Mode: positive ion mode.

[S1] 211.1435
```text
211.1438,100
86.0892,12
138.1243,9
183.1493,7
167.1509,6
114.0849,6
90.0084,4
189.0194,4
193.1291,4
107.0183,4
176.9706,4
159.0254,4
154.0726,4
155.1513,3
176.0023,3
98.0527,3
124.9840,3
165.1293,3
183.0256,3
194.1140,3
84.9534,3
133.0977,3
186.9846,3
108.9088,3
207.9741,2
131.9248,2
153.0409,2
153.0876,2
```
Ion formula probably C11H19N2O2+. Eluted at 55 s.

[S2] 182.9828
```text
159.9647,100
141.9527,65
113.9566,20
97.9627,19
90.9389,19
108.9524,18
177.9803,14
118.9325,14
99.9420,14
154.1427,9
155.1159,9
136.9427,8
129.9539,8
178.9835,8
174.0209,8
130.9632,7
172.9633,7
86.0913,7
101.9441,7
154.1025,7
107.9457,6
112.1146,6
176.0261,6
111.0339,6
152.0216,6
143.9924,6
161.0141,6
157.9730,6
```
Reads as inorganic or metal-containing ion. A better scan would help confirm this. Eluted at 104 s.

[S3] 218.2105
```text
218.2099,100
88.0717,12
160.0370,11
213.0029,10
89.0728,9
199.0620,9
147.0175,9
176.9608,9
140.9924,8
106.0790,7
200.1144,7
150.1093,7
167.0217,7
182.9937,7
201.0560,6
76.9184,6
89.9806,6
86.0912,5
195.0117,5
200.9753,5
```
Ion formula probably C12H28NO2+. A better scan would help confirm this. Eluted at 161 s.

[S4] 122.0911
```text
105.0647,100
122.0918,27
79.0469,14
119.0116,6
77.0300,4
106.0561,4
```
Precursor loses NH3 to 105.0647. Eluted at 133 s.

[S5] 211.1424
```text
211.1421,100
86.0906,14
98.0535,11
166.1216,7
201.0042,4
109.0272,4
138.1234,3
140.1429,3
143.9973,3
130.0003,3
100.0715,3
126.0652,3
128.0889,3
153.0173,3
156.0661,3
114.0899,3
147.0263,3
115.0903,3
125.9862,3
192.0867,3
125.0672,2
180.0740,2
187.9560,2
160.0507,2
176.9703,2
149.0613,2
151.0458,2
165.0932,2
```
Ion formula probably C11H19N2O2+. A better scan would help confirm this. Eluted at 99 s.

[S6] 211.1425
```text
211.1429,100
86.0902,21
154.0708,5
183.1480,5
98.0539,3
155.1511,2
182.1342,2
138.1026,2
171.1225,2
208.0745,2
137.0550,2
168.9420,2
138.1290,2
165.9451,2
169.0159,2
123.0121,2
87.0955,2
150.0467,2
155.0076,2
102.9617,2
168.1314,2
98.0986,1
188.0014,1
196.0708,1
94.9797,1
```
Composition C11H19N2O2+; not identified further. A better scan would help confirm this. Eluted at 154 s.

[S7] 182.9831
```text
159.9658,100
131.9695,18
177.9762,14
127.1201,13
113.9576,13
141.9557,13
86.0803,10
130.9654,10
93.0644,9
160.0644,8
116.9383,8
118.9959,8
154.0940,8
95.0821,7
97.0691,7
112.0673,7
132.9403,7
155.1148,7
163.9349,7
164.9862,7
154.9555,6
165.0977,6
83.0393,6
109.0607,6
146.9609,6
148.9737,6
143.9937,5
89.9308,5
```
Reads as inorganic or metal-containing ion. A better scan would help confirm this. Eluted at 139 s.

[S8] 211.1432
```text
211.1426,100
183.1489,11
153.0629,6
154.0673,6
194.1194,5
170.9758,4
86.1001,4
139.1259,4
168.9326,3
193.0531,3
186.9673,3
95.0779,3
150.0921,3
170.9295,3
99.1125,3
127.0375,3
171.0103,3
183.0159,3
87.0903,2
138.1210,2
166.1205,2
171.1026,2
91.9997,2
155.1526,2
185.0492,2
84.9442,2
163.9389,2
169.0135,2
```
Ion formula probably C11H19N2O2+. Eluted at 122 s.

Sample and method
Organism listed for the study: Homo sapiens
Mass spectrometer: maXis
Sample: method: C18 reverse phase, positive ESI, maXis Impact HD; setting: aerobic; material: culture supernatant; extract: SPE, 100% methanol elution; strain: Proteus mirabilis WGLW6; medium: tryptic soy broth
Study: HMP cultures full set
